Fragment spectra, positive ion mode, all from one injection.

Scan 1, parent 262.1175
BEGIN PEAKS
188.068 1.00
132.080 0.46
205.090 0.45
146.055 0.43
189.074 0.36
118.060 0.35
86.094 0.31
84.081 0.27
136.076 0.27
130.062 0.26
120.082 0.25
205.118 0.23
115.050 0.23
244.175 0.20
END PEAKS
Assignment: Tentative composition C13H16N3O3+. Some main peaks are unassigned, so the spectrum may be mixed. Observed at 85 s.

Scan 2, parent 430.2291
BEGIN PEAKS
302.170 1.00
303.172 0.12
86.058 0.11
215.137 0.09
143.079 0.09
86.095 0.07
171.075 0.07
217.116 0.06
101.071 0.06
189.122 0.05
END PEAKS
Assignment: Ion C18H32N5O7+, likely [M+H]+ of C18H31N5O7; structure open. A better scan would help confirm this. Observed at 87 s.
Peak assignments: 86.095: C5H12N+ | 101.071: C4H9N2O+ | 171.075: C7H11N2O3+ | 302.170: C13H24N3O5+

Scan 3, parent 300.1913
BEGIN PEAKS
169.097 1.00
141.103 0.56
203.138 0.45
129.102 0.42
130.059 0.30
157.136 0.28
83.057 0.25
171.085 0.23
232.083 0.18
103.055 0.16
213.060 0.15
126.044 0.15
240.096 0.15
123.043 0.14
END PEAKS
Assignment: Low-mass fragments fit 141.103 C7H13N2O+. Observed at 89 s.

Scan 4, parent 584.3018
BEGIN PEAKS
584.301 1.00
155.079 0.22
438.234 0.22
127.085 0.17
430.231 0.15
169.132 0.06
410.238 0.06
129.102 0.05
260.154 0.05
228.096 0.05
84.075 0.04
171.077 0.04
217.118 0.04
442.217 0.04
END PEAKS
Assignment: Ion C25H42N7O9+, likely [M+H]+ of C25H41N7O9; structure open. A better scan would help confirm this. Observed at 91 s.
Peak assignments: 129.102: C6H13N2O+ | 155.079: C5H9N5O+• | 169.132: C9H17N2O+ | 171.077: C7H11N2O3+ | 260.154: C20H20+• | 438.234: C20H32N5O6+ | 442.217: C20H32N3O8+ | 584.301: precursor

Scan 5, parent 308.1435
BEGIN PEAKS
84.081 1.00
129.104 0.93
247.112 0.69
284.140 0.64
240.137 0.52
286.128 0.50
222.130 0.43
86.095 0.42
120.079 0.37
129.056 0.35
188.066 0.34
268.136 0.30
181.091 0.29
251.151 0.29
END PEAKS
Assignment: Low-mass fragments fit 86.095 C5H12N+, 84.081 C5H10N+. Observed at 91 s.

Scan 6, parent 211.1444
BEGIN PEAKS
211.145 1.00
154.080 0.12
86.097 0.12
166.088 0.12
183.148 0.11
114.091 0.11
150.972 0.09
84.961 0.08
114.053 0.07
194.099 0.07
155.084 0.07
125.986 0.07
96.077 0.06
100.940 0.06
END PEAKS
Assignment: Ion C11H19N2O2+, likely [M+H]+ of C11H18N2O2; structure open. Observed at 93 s.

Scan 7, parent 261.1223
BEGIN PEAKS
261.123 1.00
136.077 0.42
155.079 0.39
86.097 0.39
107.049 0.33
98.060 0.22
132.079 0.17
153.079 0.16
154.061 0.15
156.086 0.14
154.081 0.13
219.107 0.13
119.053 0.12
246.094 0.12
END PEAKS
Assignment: Tentative composition C14H17N2O3+. Observed at 94 s.

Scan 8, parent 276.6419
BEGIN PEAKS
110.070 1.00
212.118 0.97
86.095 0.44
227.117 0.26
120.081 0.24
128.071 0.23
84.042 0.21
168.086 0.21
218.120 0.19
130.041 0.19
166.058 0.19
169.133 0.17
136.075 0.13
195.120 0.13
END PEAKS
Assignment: No confident match or formula. Observed at 94 s.

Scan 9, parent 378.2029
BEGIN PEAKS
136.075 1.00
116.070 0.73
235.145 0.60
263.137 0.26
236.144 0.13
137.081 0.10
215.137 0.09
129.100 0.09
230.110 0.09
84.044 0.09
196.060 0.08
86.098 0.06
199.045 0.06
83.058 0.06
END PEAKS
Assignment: [M+H]+ of C19H27N3O5; a weak lead is Tyr-Val-Pro, CC(C)C(NC(=O)C(N)Cc1ccc(O)cc1)C(=O)N1CCCC1C(=O)O or something close to it. Observed at 95 s.
Peak assignments: 84.044: C4H6NO+ | 116.070: C5H10NO2+ | 136.075: C8H10NO+ | 137.081: C5H13O4+ | 196.060: C9H10NO4+ | 215.137: C10H19N2O3+ | 235.145: C13H19N2O2+ | 236.144: C17H18N+ | 263.137: C14H19N2O3+
Ranked candidates for C19H27N3O5 [M+H]+: Tyr-Val-Pro, CC(C)C(NC(=O)C(N)Cc1ccc(O)cc1)C(=O)N1CCCC1C(=O)O, p=62% | Val-Tyr-Pro, CC(C)C(N)C(=O)NC(Cc1ccc(O)cc1)C(=O)N1CCCC1C(=O)O, p=6% | none of these, p=32%

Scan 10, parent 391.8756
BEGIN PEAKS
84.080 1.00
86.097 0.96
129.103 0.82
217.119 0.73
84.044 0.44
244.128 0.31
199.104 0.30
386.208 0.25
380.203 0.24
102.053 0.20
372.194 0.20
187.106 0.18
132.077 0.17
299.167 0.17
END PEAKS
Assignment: Low-mass fragments fit 129.103 C6H13N2O+, 86.097 C5H12N+, 84.080 C5H10N+, 84.044 C4H6NO+. Observed at 96 s.

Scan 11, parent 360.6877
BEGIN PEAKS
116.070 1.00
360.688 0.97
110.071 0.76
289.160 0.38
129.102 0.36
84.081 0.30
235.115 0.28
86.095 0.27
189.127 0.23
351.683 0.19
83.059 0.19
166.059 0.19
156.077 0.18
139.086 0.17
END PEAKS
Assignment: Low-mass fragments fit 116.070 C5H10NO2+, 86.095 C5H12N+, 84.081 C5H10N+. Observed at 98 s.

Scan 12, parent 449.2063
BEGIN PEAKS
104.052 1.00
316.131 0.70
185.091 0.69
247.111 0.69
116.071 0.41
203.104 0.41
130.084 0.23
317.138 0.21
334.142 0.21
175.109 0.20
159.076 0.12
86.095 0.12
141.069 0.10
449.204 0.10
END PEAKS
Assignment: [M+H]+ of C18H32N4O7S; a weak lead is CSCCC(NC(=O)C(NC(=O)C(N)C(C)O)C(C)O)C(=O)N1CCCC1C(=O)O or something close to it. Observed at 99 s.
Peak assignments: 86.095: C5H12N+ | 104.052: C4H10NS+ | 116.071: C5H10NO2+ | 141.069: C11H9+ | 159.076: C6H11N2O3+ | 175.109: C10H13N3+• | 185.091: C8H13N2O3+ | 203.104: C11H13N3O+• | 247.111: C10H19N2O3S+ | 317.138: C10H25N2O7S+ | 334.142: C13H24N3O5S+ | 449.204: precursor
Ranked candidates for C18H32N4O7S [M+H]+: CSCCC(NC(=O)C(NC(=O)C(N)C(C)O)C(C)O)C(=O)N1CCCC1C(=O)O, p=52% | none of these, p=48%

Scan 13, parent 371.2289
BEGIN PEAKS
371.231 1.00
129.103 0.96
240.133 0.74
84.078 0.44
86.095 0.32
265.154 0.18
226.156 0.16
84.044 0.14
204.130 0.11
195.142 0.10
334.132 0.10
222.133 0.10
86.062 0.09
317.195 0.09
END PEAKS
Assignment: Low-mass fragments fit 86.095 C5H12N+, 84.044 C4H6NO+. Observed at 99 s.

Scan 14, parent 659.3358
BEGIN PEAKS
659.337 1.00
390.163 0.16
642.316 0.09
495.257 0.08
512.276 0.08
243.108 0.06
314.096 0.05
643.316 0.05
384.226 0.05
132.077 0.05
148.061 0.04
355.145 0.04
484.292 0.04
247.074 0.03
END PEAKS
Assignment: Ion C27H47N8O11+, likely [M+H]+ of C27H46N8O11; structure open. A better scan would help confirm this. Observed at 102 s.
Peak assignments: 132.077: C4H10N3O2+ | 384.226: C22H30N3O3+ | 512.276: C21H42N3O11+ | 643.316: C27H45N7O11+• | 659.337: precursor

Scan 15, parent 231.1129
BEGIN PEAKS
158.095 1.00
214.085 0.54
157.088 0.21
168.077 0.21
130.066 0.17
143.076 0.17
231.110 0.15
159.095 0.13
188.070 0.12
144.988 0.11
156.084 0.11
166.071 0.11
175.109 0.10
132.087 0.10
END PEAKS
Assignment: Ion C13H15N2O2+, likely [M+H]+ of C13H14N2O2; structure open. Observed at 103 s.
Peak assignments: 130.066: C9H8N+ | 157.088: C11H11N+• | 158.095: C11H12N+ loss of C2H3NO2 | 188.070: C11H10NO2+ loss of C2H5N | 214.085: C13H12NO2+ loss of NH3 | 231.110: precursor
Ranked candidates for C13H14N2O2 [M+H]+: Tetrahydroharman-3-carboxylic acid, CC1NC(C(=O)O)Cc2c1[nH]c1ccccc21, p=13% | none of these, p=87%

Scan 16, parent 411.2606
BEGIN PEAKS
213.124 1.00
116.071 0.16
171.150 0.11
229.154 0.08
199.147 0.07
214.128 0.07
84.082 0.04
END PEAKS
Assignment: Likely CC(C)C(N)C(=O)NC(C(=O)N1CCCC1C(=O)N1CCCC1C(=O)O)C(C)C or a close isomer (C20H34N4O5, [M+H]+). Likely class: Polypeptides. Observed at 104 s.
Peak assignments: 116.071: C5H10NO2+ | 171.150: C9H19N2O+ | 199.147: C15H19+ | 213.124: C10H17N2O3+ | 229.154: C11H21N2O3+
Ranked candidates for C20H34N4O5 [M+H]+: CC(C)C(N)C(=O)NC(C(=O)N1CCCC1C(=O)N1CCCC1C(=O)O)C(C)C, p=74% | none of these, p=26%

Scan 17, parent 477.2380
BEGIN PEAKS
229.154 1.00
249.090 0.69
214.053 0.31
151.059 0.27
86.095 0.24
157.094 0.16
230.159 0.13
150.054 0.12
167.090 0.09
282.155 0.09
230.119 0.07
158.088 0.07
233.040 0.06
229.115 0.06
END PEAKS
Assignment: Ion C20H37N4O7S+, likely [M+H]+ of C20H36N4O7S; structure open. A better scan would help confirm this. Observed at 104 s.
Peak assignments: 86.095: C5H12N+ | 150.054: C8H8NO2+ | 151.059: C5H11O5+ | 214.053: C9H12NO3S+ | 229.115: C5H17N4O6+ | 229.154: C11H21N2O3+ | 282.155: C11H24NO7+
Ranked candidates for C20H36N4O7S [M+H]+: CCC(C)C(NC(=O)C1CCCN1C(=O)C(CCS(C)=O)NC(=O)C(N)C(C)O)C(=O)O (in silico), p=7% | CC(C)CC(NC(=O)C1CCCN1C(=O)C(CCS(C)=O)NC(=O)C(N)C(C)O)C(=O)O (in silico), p=3% | none of these, p=90%

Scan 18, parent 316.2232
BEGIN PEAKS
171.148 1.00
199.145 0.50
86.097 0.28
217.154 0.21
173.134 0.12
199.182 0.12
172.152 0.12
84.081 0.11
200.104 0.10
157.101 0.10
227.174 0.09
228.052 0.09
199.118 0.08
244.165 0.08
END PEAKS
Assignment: Ion C15H30N3O4+, likely [M+H]+ of C15H29N3O4; structure open. Observed at 104 s.
Peak assignments: 84.081: C5H10N+ | 86.097: C5H12N+ | 157.101: C12H13+ | 171.148: C9H19N2O+ | 217.154: C10H21N2O3+ loss of C5H9NO | 227.174: C12H23N2O2+ loss of C3H7NO2 | 244.165: C11H22N3O3+ loss of C4H8O
Ranked candidates for C15H29N3O4 [M+H]+: CC(C)C(N)C(=O)NC(C(=O)NC(C(=O)O)C(C)C)C(C)C, p=29% | CCC(C)C(NC(=O)C(C)(C)N)C(=O)NC(C(=O)O)C(C)C (in silico), p=3% | none of these, p=68%

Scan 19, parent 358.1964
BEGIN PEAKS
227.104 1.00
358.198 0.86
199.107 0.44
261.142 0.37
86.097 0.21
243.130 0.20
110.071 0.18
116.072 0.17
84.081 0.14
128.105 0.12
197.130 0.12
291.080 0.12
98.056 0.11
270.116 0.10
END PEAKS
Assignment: Tentative composition C16H28N3O6+. Observed at 108 s.
Peak assignments: 84.081: C5H10N+ | 86.097: C5H12N+ | 110.071: C5H8N3+ | 199.107: C9H15N2O3+ | 227.104: C10H15N2O4+ | 261.142: C11H21N2O5+ loss of C5H7NO | 358.198: precursor
Ranked candidates for C16H27N3O6 [M+H]+: Pro-Glu-Ile, CCC(C)C(NC(=O)C(CCC(=O)O)NC(=O)C1CCCN1)C(=O)O, p=15% | CCC(C)C(N)C(=O)ON1CCCC1C(=O)ON1CCCC1C(=O)O, p=5% | none of these, p=80%

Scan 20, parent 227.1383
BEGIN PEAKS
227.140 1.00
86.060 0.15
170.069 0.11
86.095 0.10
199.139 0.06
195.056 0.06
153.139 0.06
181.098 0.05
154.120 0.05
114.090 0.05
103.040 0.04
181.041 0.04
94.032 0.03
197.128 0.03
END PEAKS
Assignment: Ion C11H19N2O3+, likely [M+H]+ of C11H18N2O3; structure open. Observed at 109 s.

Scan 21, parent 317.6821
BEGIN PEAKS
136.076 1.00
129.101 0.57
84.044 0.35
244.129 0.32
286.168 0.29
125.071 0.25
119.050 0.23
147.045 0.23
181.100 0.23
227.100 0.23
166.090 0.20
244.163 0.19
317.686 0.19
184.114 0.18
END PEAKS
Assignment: Low-mass fragments fit 84.044 C4H6NO+. Observed at 111 s.

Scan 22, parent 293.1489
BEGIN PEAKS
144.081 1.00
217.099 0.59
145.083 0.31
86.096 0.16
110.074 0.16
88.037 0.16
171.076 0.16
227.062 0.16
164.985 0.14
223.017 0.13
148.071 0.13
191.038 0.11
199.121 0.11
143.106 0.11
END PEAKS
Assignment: Low-mass fragments fit 144.081 C10H10N+, 86.096 C5H12N+. Observed at 111 s.

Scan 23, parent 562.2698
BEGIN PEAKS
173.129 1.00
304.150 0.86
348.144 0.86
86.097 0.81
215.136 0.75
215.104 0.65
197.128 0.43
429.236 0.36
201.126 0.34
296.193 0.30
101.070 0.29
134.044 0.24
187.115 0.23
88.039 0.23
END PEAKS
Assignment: Ion C23H40N5O11+, likely [M+H]+ of C23H39N5O11; structure open. Likely class: Carboxylic acids and derivatives. A better scan would help confirm this. Observed at 113 s.
Peak assignments: 86.097: C5H12N+ | 88.039: C3H6NO2+ | 101.070: C4H9N2O+ | 134.044: C4H8NO4+ | 197.128: C10H17N2O2+ | 201.126: C14H17O+ | 215.104: C12H13N3O+• | 304.150: C12H22N3O6+

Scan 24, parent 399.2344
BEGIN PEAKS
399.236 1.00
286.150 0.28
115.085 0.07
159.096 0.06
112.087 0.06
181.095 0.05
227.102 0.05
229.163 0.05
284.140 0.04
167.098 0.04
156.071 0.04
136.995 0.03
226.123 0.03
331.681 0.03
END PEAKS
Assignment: Ion C17H31N6O5+, likely [M+H]+ of C17H30N6O5; structure open. A better scan would help confirm this. Observed at 115 s.
Peak assignments: 112.087: C5H10N3+ | 227.102: C10H15N2O4+ | 284.140: C16H18N3O2+ | 286.150: C11H20N5O4+ | 399.236: precursor

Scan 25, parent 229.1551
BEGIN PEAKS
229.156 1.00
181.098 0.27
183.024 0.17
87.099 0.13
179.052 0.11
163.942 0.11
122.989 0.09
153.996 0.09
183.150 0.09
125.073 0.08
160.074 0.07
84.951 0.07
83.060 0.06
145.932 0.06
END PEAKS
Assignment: Tentative composition C11H21N2O3+. This ion alone may not settle the call. Observed at 119 s.

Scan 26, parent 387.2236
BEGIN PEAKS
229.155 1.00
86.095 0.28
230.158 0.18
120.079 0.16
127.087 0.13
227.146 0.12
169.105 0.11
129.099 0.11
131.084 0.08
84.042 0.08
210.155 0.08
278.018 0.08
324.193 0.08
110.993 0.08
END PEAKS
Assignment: Ion C17H31N4O6+, likely [M+H]+ of C17H30N4O6; structure open. A better scan would help confirm this. Observed at 122 s.
Peak assignments: 86.095: C5H12N+ | 110.993: CH3O6+ | 127.087: C6H11N2O+ | 229.155: C11H21N2O3+ | 324.193: C16H26N3O4+ loss of CH5NO2

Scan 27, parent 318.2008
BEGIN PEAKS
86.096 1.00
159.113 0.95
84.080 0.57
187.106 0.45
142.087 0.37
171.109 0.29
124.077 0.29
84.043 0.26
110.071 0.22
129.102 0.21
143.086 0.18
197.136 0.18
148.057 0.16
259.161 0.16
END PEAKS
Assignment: Ion C14H28N3O5+, likely [M+H]+ of C14H27N3O5; structure open. A better scan would help confirm this. Observed at 123 s.
Peak assignments: 84.080: C5H10N+ | 86.096: C5H12N+ | 110.071: C5H8N3+ | 129.102: C6H13N2O+ | 142.087: C7H12NO2+ | 143.086: C11H11+ | 159.113: C7H15N2O2+ | 187.106: C8H15N2O3+
Ranked candidates for C14H27N3O5 [M+H]+: Ser-Leu-Val, CC(C)CC(NC(=O)C(N)CO)C(=O)NC(C(=O)O)C(C)C, p=12% | Ser-Val-Ile, CCC(C)C(NC(=O)C(NC(=O)C(N)CO)C(C)C)C(=O)O, p=9% | Ser-Ile-Val, CCC(C)C(NC(=O)C(N)CO)C(=O)NC(C(=O)O)C(C)C, p=6% | Leu-Ser-Val, CC(C)CC(N)C(=O)NC(CO)C(=O)NC(C(=O)O)C(C)C, p=3% | Ser-Val-Leu, CC(C)CC(NC(=O)C(NC(=O)C(N)CO)C(C)C)C(=O)O, p=3% | none of these, p=67%

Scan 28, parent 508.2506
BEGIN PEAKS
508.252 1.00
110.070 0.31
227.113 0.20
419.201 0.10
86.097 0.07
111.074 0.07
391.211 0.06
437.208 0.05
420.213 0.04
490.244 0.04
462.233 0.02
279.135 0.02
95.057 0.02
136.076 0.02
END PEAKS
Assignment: Ion C22H34N7O7+, likely [M+H]+ of C22H33N7O7; structure open. Observed at 123 s.
Peak assignments: 86.097: C5H12N+ | 110.070: C5H8N3+ | 136.076: C8H10NO+ | 419.201: C19H27N6O5+ loss of C3H7NO2 | 508.252: precursor
Ranked candidates for C22H33N7O7 [M+H]+: CC(C)CC(NC(=O)CNC(=O)C1CCC(=O)N1)C(=O)NC(Cc1cnc[nH]1)C(=O)NC(C)C(=O)O (in silico), p=12% | CCC(C)C(NC(=O)CNC(=O)C1CCC(=O)N1)C(=O)NC(Cc1cnc[nH]1)C(=O)NC(C)C(=O)O (in silico), p=7% | none of these, p=81%

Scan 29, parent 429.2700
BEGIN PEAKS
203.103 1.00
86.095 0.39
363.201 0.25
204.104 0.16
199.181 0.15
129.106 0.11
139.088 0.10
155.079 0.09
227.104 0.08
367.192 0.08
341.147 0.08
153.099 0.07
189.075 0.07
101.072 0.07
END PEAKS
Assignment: Tentative composition C20H37N4O6+. Observed at 124 s.
Peak assignments: 86.095: C5H12N+ | 101.072: C4H9N2O+ | 199.181: C11H23N2O+ | 203.103: C8H15N2O4+ | 363.201: C18H27N4O4+ loss of C2H10O2

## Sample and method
Organism listed for the study: Homo sapiens
MS platform: maXis
Study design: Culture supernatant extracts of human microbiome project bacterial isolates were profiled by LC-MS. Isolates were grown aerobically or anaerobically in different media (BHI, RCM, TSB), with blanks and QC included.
Strain: Escherichia coli MS 119-7
Medium: reinforced clostridial medium
Method: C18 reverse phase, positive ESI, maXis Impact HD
Extract: SPE, 100% methanol elution
Material: culture supernatant
Setting: aerobic
Data set: HMP cultures full set
Repository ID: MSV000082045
